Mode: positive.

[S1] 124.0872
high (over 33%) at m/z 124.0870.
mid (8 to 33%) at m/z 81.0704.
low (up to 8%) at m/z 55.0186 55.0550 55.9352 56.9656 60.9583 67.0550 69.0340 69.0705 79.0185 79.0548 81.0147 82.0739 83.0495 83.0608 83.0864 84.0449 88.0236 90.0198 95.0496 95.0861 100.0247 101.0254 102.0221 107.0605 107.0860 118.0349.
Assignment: C6H10N3+; most likely C6H9N3 as [M+H]+. No structure assigned. Retention 386 s.

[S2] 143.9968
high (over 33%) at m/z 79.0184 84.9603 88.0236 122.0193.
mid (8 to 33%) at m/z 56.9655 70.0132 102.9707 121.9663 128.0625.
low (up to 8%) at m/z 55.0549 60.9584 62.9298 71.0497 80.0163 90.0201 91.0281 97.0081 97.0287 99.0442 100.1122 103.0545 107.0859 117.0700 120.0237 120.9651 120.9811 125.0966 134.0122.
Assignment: By mass alone: 97.0287 C5H5O2+, 79.0184 C5H3O+. Retention 385 s.

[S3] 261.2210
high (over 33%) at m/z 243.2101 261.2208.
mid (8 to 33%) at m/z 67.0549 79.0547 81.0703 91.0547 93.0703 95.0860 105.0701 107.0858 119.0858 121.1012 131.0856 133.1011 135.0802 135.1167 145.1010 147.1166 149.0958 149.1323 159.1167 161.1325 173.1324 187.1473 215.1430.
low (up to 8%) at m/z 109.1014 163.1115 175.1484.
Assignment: Composition C18H29O+; not identified further. Class: Fatty Acyls. Confidence 1.00. Retention 376 s.
Fragment ions: 67.0549 = C5H7+ loss of C13H22O | 79.0547 = C6H7+ loss of C12H22O | 81.0703 = C6H9+ loss of C12H20O | 91.0547 = C7H7+ loss of C11H22O | 93.0703 = C7H9+ loss of C11H20O | 95.0860 = C7H11+ loss of C11H18O | 105.0701 = C8H9+ loss of C10H20O | 107.0858 = C8H11+ loss of C10H18O | 109.1014 = C8H13+ loss of C10H16O | 119.0858 = C9H11+ loss of C9H18O | 121.1012 = C9H13+ loss of C9H16O | 131.0856 = C10H11+ loss of C8H18O | 133.1011 = C10H13+ loss of C8H16O | 135.0802 = C9H11O+ loss of C9H18 | 135.1167 = C10H15+ loss of C8H14O | 145.1010 = C11H13+ loss of C7H16O | 147.1166 = C11H15+ loss of C7H14O | 149.0958 = C10H13O+ loss of C8H16 | 149.1323 = C11H17+ loss of C7H12O | 159.1167 = C12H15+ loss of C6H14O | 161.1325 = C12H17+ loss of C6H12O | 163.1115 = C11H15O+ loss of C7H14 | 173.1324 = C13H17+ loss of C5H12O | 175.1484 = C13H19+ loss of C5H10O | 261.2208 = C18H29O+ precursor

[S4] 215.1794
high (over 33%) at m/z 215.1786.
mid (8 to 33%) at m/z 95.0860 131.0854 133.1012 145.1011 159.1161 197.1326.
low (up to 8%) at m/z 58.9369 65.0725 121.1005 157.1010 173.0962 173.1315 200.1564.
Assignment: C16H23+; most likely C16H24O as [M+H-H2O]+. No structure assigned. A better scan would help confirm this. Confidence 0.79. Retention 385 s.
Fragment ions: 95.0860 = C7H11+ loss of C9H12 | 131.0854 = C10H11+ loss of C6H12 | 133.1012 = C10H13+ loss of C6H10 | 145.1011 = C11H13+ loss of C5H10 | 157.1010 = C12H13+ loss of C4H10 | 200.1564 = C15H20+• | 215.1786 = C16H23+ precursor

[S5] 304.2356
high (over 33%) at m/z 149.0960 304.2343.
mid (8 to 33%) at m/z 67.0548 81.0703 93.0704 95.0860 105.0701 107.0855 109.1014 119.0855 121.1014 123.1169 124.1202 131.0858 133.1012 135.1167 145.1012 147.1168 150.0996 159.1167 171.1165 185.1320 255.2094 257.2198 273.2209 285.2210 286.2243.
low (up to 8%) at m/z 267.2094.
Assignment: By mass alone: 135.1167 C10H15+, 123.1169 C9H15+, 121.1014 C9H13+, 109.1014 C8H13+, 107.0855 C8H11+, 95.0860 C7H11+, 93.0704 C7H9+, 81.0703 C6H9+, 67.0548 C5H7+. Ranked ion formulas (unconfirmed): C16H31N3NaO+ (score 0.11, explains 80%). Retention 375 s.

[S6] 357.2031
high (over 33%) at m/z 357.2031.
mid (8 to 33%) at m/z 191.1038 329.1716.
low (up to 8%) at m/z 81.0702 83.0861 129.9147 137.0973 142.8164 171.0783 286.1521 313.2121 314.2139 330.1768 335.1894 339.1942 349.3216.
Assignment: Tentative composition C20H30NaO4+. A better scan would help confirm this. Retention 377 s.

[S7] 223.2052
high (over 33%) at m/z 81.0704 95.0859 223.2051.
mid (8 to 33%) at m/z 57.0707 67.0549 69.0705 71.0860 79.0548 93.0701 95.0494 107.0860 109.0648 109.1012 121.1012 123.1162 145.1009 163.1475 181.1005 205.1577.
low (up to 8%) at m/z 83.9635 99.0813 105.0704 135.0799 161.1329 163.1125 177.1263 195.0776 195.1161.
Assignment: C15H27O+; most likely C15H26O as [M+H]+. No structure assigned. Confidence 0.71. Retention 377 s.
Fragment ions: 57.0707 = C4H9+ loss of C11H18O | 67.0549 = C5H7+ loss of C10H20O | 69.0705 = C5H9+ loss of C10H18O | 71.0860 = C5H11+ loss of C10H16O | 79.0548 = C6H7+ loss of C9H20O | 81.0704 = C6H9+ loss of C9H18O | 93.0701 = C7H9+ loss of C8H18O | 95.0494 = C6H7O+ loss of C9H20 | 95.0859 = C7H11+ loss of C8H16O | 99.0813 = C6H11O+ loss of C9H16 | 105.0704 = C8H9+ loss of C7H18O | 107.0860 = C8H11+ loss of C7H16O | 109.0648 = C7H9O+ loss of C8H18 | 109.1012 = C8H13+ loss of C7H14O | 121.1012 = C9H13+ loss of C6H14O | 123.1162 = C9H15+ loss of C6H12O | 161.1329 = C12H17+ loss of C3H10O | 223.2051 = C15H27O+ precursor
Chance of each structure for C15H26O [M+H]+: 0.11 nerolidol, C=CC(C)(O)CCC=C(C)CCC=C(C)C | 0.09 Bisabolol, CC(C)=CCCC(C)(O)C1CC=C(C)CC1 | 0.80 none of these

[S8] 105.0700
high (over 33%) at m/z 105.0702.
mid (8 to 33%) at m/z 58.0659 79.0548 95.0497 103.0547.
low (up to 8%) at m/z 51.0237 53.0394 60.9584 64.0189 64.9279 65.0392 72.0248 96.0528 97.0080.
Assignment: Composition C8H9+; not identified further. Possibly formed in the source. Retention 386 s.

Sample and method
MS platform: Q Exactive
Sample: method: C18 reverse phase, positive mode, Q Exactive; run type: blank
Project: ONR Primary - Stool and Plasma
